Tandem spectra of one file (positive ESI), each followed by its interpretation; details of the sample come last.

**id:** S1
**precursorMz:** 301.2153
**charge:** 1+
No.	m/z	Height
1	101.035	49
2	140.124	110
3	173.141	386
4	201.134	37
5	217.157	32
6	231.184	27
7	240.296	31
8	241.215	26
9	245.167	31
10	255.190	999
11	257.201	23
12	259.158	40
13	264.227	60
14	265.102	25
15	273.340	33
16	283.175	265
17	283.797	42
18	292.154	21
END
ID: Best ion formula, uncertain: C20H29O2+. This scan alone may not settle the call. Some main peaks are unassigned, so the spectrum may be mixed. It comes off at 976 s.

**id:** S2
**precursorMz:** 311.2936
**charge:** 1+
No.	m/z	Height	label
1	95.085	468	C7H11+
2	97.101	282	C7H13+
3	107.085	120	C8H11+
4	109.101	999	C8H13+
5	111.117	293	C8H15+
6	121.101	169	C9H13+ loss of C11H26O2
7	123.117	542	C9H15+ loss of C11H24O2
8	127.111	120	C8H15O+ loss of C12H24O
9	135.044	582
10	135.117	185	C10H15+ loss of C10H24O2
11	137.132	339	C10H17+ loss of C10H22O2
12	149.132	372	C11H17+ loss of C9H22O2
13	151.148	459	C11H19+ loss of C9H20O2
14	161.096	632
15	163.148	114	C12H19+ loss of C8H20O2
16	165.163	139	C12H21+ loss of C8H18O2
17	177.163	99
18	191.179	151
END
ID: Ion C20H39O2+, likely [M+H]+ of C20H38O2; structure open. Confidence 0.81. It comes off at 1111 s.

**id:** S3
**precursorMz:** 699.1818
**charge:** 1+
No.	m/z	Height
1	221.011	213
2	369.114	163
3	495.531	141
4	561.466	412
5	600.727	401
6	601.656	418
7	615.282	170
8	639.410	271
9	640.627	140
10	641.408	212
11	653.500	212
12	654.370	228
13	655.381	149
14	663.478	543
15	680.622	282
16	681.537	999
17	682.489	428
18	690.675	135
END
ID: Best ion formula, uncertain: C36H36KO12+. This ion alone may not settle the call. It comes off at 968 s.

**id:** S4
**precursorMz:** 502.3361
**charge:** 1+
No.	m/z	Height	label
1	103.039	999	C4H7O3+
2	119.085	20
3	121.064	209	C8H9O+
4	133.085	84	C6H13O3+
5	147.065	66	C6H11O4+
6	147.080	50	C10H11O+
7	165.090	246	C10H13O2+
8	177.111	18
9	203.179	24
10	209.116	133	C12H17O3+
11	233.189	131	C16H25O+
12	235.117	48	C10H19O6+
13	247.205	26
14	277.215	187	C18H29O2+
15	291.231	43	C19H31O2+
16	359.205	26
17	361.272	138	C23H37O3+ loss of C3H11NO5
18	373.184	63	C18H29O8+ loss of C8H19N
END
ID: [M+NH4]+ of C26H44O8; a weak lead is CC(C)(C)CC(C)(C)c1ccc(OCCOCCOCCOCCOCCOCC(=O)O)cc1 or something close to it. Confidence 0.53. It comes off at 985 s.
Chance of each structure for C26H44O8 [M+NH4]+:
- CC(C)(C)CC(C)(C)c1ccc(OCCOCCOCCOCCOCCOCC(=O)O)cc1 (0.39)
- CCCCCC(C)(C)c1ccc(OCCOCCOCCOCCOCCOCC(=O)O)cc1 (0.05)
- CCCCCCCCc1ccc(OCCOCCOCCOCCOCCOCC(=O)O)cc1 (0.04)
- not listed (0.52)

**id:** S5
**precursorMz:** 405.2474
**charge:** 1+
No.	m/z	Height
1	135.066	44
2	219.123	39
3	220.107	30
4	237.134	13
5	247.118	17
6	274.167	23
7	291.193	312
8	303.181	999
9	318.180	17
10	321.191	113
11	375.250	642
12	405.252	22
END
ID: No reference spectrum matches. Formula candidates: C21H33N4O4+ (score 0.17, explains 100%). It comes off at 943 s.

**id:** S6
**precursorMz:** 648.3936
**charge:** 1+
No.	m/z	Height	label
1	101.060	350	C5H9O2+
2	111.044	76	C6H7O2+
3	115.075	218	C6H11O2+
4	127.111	43	C8H15O+
5	129.054	54	C6H9O3+
6	133.086	83	C6H13O3+
7	165.091	24
8	169.085	47	C9H13O3+
9	183.101	87	C10H15O3+
10	185.153	999	C11H21O2+
11	187.096	94	C9H15O4+
12	199.169	67	C12H23O2+
13	241.143	107	C13H21O4+
14	261.221	47	C18H29O+
15	301.164	329	C15H25O6+
16	305.246	52	C20H33O2+
17	371.241	133	C20H35O6+
18	385.257	124	C21H37O6+
END
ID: Best ion formula, uncertain: C32H58NO12+. Confidence 0.63. It comes off at 1041 s.

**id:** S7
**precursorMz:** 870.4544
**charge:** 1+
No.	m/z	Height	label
1	95.049	12
2	107.049	85	C7H7O+
3	133.064	25
4	135.080	999	C9H11O+
5	147.079	12
6	161.095	25
7	173.096	77	C12H13O+
8	191.106	178	C12H15O2+
9	267.137	90	C18H19O2+
10	285.148	12
11	325.179	140	C21H25O3+
12	419.220	124	C27H31O4+
13	457.236	35
14	475.247	43	C30H35O5+
15	703.361	12
END
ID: Ion C54H64NO9+, likely [M+NH4]+ of C54H60O9; structure open. Confidence 0.83. It comes off at 1185 s.
Chance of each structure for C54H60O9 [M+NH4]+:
- CC(C)(c1ccc(O)cc1)c1ccc(OCC(O)COc2ccc(C(C)(C)c3ccc(OCC(O)COc4ccc(C(C)(C)c5ccc(OCC6CO6)cc5)cc4)cc3)cc2)cc1 (in silico) (0.20)
- CC1(C)c2ccc(cc2)OCC(O)COc2ccc(cc2)C(C)(C)c2ccc(cc2)OCC(O)COc2ccc(cc2)C(C)(C)c2ccc(cc2)OCC(O)COc2ccc1cc2 (0.04)
- not listed (0.76)

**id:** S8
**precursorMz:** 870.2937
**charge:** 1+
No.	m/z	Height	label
1	135.080	83	C9H11O+
2	149.023	999	C8H5O3+
3	193.049	814	C10H9O4+
4	199.075	193	C13H11O2+
5	217.085	178	C13H13O3+
6	235.096	355	C13H15O4+
7	261.111	58	C15H17O4+
8	341.064	136	C18H13O7+
9	359.075	209	C18H15O8+
10	383.113	40	C21H19O7+
11	385.090	156	C20H17O8+
12	401.122	198	C21H21O8+
13	427.137	175	C23H23O8+
14	533.106	99	C28H21O11+
15	575.151	51	C31H27O11+
16	619.178	109	C33H31O12+
17	767.194	179	C41H35O15+ loss of C5H13NO
18	853.267	606	C46H45O16+ loss of NH3
END
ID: Best ion formula, uncertain: C46H48NO16+. Confidence 0.66. It comes off at 1120 s.

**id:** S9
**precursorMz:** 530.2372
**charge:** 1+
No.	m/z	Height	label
1	97.064	44	C6H9O+
2	111.081	45
3	133.085	94	C6H13O3+
4	149.024	111	C8H5O3+
5	193.048	135	C10H9O4+
6	201.112	74	C10H17O4+
7	262.917	49
8	264.914	81
9	427.137	999	C23H23O8+ loss of C5H13NO
10	513.210	246	C28H33O9+ loss of NH3
END
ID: Ion C28H36NO9+, likely [M+NH4]+ of C28H32O9; structure open. Confidence 0.72. It comes off at 925 s.

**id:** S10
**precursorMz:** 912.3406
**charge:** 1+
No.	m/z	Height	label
1	149.023	999	C8H5O3+
2	187.096	60	C9H15O4+
3	193.049	527	C10H9O4+
4	199.075	288	C13H11O2+
5	217.085	254	C13H13O3+
6	235.096	693	C13H15O4+
7	261.111	85	C15H17O4+
8	303.158	77	C18H23O4+
9	341.064	334	C18H13O7+
10	359.075	267	C18H15O8+
11	383.112	680	C21H19O7+
12	427.137	534	C23H23O8+
13	469.185	128	C26H29O8+
14	495.200	66	C28H31O8+
15	575.154	203	C31H27O11+
16	661.226	135	C36H37O12+
17	809.242	270	C44H41O15+ loss of C5H13NO
18	895.314	421	C49H51O16+ loss of NH3
END
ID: Ion C49H54NO16+, likely [M+NH4]+ of C49H50O16; structure open. Confidence 0.86. It comes off at 1211 s.

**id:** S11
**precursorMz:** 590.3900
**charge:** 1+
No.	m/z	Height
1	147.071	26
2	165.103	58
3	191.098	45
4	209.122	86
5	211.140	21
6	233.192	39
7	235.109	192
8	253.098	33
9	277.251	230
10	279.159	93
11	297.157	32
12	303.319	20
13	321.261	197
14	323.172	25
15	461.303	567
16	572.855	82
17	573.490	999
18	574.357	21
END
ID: Composition C30H56NO10+; not identified further. This scan alone may not settle the call. Some main peaks are unassigned, so the spectrum may be mixed. It comes off at 938 s.

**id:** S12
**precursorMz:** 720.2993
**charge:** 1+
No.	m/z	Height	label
1	149.023	999	C8H5O3+
2	167.033	50	C8H7O4+
3	181.064	29
4	184.073	102	C9H12O4+•
5	199.075	254	C13H11O2+
6	217.085	249	C13H13O3+
7	235.096	883	C13H15O4+
8	253.106	68	C13H17O5+
9	285.147	34
10	303.158	100	C18H23O4+
11	383.111	704	C21H19O7+
12	401.122	186	C21H21O8+
13	433.163	29
14	451.176	13
15	463.219	13
16	469.185	158	C26H29O8+
17	617.200	276	C34H33O11+ loss of C5H13NO
18	703.273	759	C39H43O12+ loss of NH3
END
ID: Best ion formula, uncertain: C39H46NO12+. Confidence 0.69. It comes off at 1213 s.

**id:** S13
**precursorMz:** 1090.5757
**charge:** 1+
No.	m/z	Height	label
1	301.193	131	C23H25+
2	387.301	128
3	427.293	118	C23H41NO6+•
4	441.263	224	C27H37O5+
5	487.270	474
6	501.369	145	C35H49O2+
7	573.442	125
8	627.407	319	C34H59O10+
9	641.481	217	C33H69O11+
10	673.445	398
11	687.455	554	C36H65NO11+•
12	773.572	148
13	813.563	175	C52H77O7+
14	827.531	449
15	873.510	999	C44H75NO16+•
16	901.600	159
17	1001.571	257
18	1013.724	381
END
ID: Best ion formula, uncertain: C53H88NO22+. Confidence 0.55. It comes off at 927 s.

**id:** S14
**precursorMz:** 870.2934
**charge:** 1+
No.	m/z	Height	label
1	121.028	28
2	149.023	999	C8H5O3+
3	167.033	45	C8H7O4+
4	181.064	40
5	193.049	717	C10H9O4+
6	199.075	204	C13H11O2+
7	217.085	184	C13H13O3+
8	235.096	166	C13H15O4+
9	243.101	21
10	261.111	124	C15H17O4+
11	341.064	657	C18H13O7+
12	359.075	423	C18H15O8+
13	385.091	53	C20H17O8+
14	427.137	250	C23H23O8+
15	575.156	22
16	619.179	51	C33H31O12+
17	767.194	23
18	853.269	26
END
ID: Best ion formula, uncertain: C46H48NO16+. Confidence 0.66. It comes off at 995 s.

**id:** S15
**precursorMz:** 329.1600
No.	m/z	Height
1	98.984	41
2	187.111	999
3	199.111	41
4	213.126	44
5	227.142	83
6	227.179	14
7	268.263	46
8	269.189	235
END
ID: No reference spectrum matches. Formula candidates: C17H21N4O3+ (score 0.15, explains 63%). It comes off at 988 s.

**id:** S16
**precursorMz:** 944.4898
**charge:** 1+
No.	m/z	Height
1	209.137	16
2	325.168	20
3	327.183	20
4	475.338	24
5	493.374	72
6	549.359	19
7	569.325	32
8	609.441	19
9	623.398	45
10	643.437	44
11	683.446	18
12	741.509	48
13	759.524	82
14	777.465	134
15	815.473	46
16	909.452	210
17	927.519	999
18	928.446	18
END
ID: Best ion formula, uncertain: C57H70NO11+. This scan alone may not settle the call. Some main peaks are unassigned, so the spectrum may be mixed. It comes off at 1099 s.

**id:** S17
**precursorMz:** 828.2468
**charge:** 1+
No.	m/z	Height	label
1	149.023	559	C8H5O3+
2	167.032	13
3	193.049	999	C10H9O4+
4	199.075	49	C13H11O2+
5	217.085	62	C13H13O3+
6	223.972	26
7	227.198	13
8	235.096	107	C13H15O4+
9	261.111	32
10	341.065	83	C18H13O7+
11	359.075	107	C18H15O8+
12	385.090	158	C20H17O8+
13	427.137	71	C23H23O8+
14	453.155	17
15	533.106	47	C28H21O11+
16	577.132	119	C30H25O12+
17	725.147	75	C38H29O15+ loss of C5H13NO
18	811.220	413	C43H39O16+ loss of NH3
END
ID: Ion C43H42NO16+, likely [M+NH4]+ of C43H38O16; structure open. Confidence 0.82. It comes off at 923 s.

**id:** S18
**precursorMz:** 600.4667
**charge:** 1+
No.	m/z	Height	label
1	97.101	43	C7H13+
2	99.117	27
3	103.039	13
4	111.116	39
5	113.132	25
6	117.091	118	C6H13O2+
7	131.070	30
8	133.085	999	C6H13O3+
9	135.101	24
10	140.143	34
11	169.195	22
12	177.112	250	C8H17O4+
13	221.137	37
14	255.231	17
15	257.246	41	C16H33O2+
16	301.273	16
17	460.409	17
18	487.426	23
END
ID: [M+NH4]+ of C30H62O10; a weak lead is Polidocanol, CCCCCCCCCCCCOCCOCCOCCOCCOCCOCCOCCOCCOCCO or something close to it. Confidence 0.58. It comes off at 1088 s.
Chance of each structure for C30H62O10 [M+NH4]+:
- Polidocanol, CCCCCCCCCCCCOCCOCCOCCOCCOCCOCCOCCOCCOCCO (0.58)
- not listed (0.42)

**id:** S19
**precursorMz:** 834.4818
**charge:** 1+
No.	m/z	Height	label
1	101.059	437	C5H9O2+
2	111.044	97	C6H7O2+
3	115.075	131	C6H11O2+
4	129.054	58	C6H9O3+
5	133.085	79	C6H13O3+
6	169.085	107	C9H13O3+
7	183.101	79	C10H15O3+
8	185.153	999	C11H21O2+
9	187.096	190	C9H15O4+
10	227.127	52	C12H19O4+
11	241.143	225	C13H21O4+
12	287.148	237	C14H23O6+
13	301.163	275	C15H25O6+
14	371.241	276	C20H35O6+
15	373.184	48	C18H29O8+
16	385.257	109	C21H37O6+
17	487.251	75	C24H39O10+
18	747.488	135	C39H71O13+ loss of C2HNO3
END
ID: Best ion formula, uncertain: C41H72NO16+. Confidence 0.63. It comes off at 1107 s.

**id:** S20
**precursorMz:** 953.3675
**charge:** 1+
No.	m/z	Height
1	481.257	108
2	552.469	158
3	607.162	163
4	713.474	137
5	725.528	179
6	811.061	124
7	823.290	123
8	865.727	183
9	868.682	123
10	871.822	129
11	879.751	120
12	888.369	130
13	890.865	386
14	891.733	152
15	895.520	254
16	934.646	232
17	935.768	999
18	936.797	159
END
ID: Best ion formula, uncertain: C51H57N2O16+. This ion alone may not settle the call. Some main peaks are unassigned, so the spectrum may be mixed. It comes off at 1211 s.

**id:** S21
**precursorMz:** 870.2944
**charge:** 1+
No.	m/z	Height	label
1	149.023	999	C8H5O3+
2	167.033	39
3	193.049	841	C10H9O4+
4	199.075	202	C13H11O2+
5	217.085	177	C13H13O3+
6	235.096	368	C13H15O4+
7	261.111	66	C15H17O4+
8	341.064	177	C18H13O7+
9	359.075	221	C18H15O8+
10	383.111	86	C21H19O7+
11	385.091	287	C20H17O8+
12	401.122	152	C21H21O8+
13	427.137	182	C23H23O8+
14	533.107	128	C28H21O11+
15	575.154	55	C31H27O11+
16	619.179	111	C33H31O12+
17	767.195	186	C41H35O15+ loss of C5H13NO
18	853.268	488	C46H45O16+ loss of NH3
END
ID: Best ion formula, uncertain: C46H48NO16+. Confidence 0.66. It comes off at 1055 s.

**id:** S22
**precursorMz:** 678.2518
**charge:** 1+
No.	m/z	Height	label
1	135.080	32
2	149.023	644	C8H5O3+
3	191.106	24
4	193.049	280	C10H9O4+
5	199.075	177	C13H11O2+
6	217.085	124	C13H13O3+
7	227.083	24
8	235.096	241	C13H15O4+
9	261.111	40	C15H17O4+
10	303.158	23
11	341.065	127	C18H13O7+
12	359.075	143	C18H15O8+
13	383.112	27
14	401.122	116	C21H21O8+
15	427.138	127	C23H23O8+
16	495.200	29
17	575.154	228	C31H27O11+ loss of C5H13NO
18	661.226	999	C36H37O12+ loss of NH3
END
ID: Ion C36H40NO12+, likely [M+NH4]+ of C36H36O12; structure open. Confidence 0.71. It comes off at 985 s.
Chance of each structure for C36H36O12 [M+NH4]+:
- CC1(C)COC(=O)c2ccc(cc2)C(=O)OCCOC(=O)c2ccc(cc2)C(=O)OCC(C)(C)COC(=O)c2ccc(cc2)C(=O)OC1 (in silico) (0.06)
- CC1(C)COC(=O)c2cccc(c2)C(=O)OCCOC(=O)c2cccc(c2)C(=O)OCC(C)(C)COC(=O)c2cccc(c2)C(=O)OC1 (in silico) (0.05)
- not listed (0.89)

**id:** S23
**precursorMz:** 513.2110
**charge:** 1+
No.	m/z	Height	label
1	149.023	167	C8H5O3+
2	193.049	391	C10H9O4+
3	199.075	89	C13H11O2+
4	217.085	164	C13H13O3+
5	235.096	122	C13H15O4+
6	261.111	26
7	279.122	62	C15H19O5+
8	297.039	24
9	303.158	18
10	341.064	57	C18H13O7+ loss of C10H20O2
11	359.075	56	C18H15O8+ loss of C10H18O
12	383.112	85	C21H19O7+ loss of C7H14O2
13	385.127	48	C21H21O7+ loss of C7H12O2
14	401.122	400	C21H21O8+ loss of C7H12O
15	427.137	999	C23H23O8+ loss of C5H10O
16	445.148	23
17	513.211	359	C28H33O9+ (precursor)
END
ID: Best ion formula, uncertain: C28H33O9+. Confidence 0.56. It comes off at 934 s.

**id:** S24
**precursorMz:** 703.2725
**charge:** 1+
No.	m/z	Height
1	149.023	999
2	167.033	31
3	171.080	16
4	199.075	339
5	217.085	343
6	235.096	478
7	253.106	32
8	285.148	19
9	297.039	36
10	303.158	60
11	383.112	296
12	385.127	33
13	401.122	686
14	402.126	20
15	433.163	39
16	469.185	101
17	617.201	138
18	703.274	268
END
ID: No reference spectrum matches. Formula candidates: C39H43O12+ (score 0.42, explains 100%). It comes off at 1158 s.

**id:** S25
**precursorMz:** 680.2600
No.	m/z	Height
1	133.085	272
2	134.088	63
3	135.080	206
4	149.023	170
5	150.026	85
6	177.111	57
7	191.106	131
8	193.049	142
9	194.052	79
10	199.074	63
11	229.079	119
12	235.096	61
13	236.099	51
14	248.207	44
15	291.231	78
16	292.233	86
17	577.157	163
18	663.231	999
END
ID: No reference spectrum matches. No formula scored well. It comes off at 973 s.

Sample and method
Organism or sample type: Homo sapiens
Acquired on: LTQ Orbitrap Velos
Preparation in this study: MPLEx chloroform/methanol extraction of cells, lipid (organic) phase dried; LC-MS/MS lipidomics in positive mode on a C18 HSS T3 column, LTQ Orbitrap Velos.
Study design: Lipidomics of primary human lung fibroblasts infected with recombinant MERS coronavirus (icMERS-CoV) or mock-infected, sampled over a 0 to 48 h time course. The design aims to capture host lipid responses to infection.
Sample: treatment: icMERS-CoV infection; material: primary lung fibroblasts; time: 0 h; method: lipidomics LC-MS/MS, HSST3 column, positive mode
Data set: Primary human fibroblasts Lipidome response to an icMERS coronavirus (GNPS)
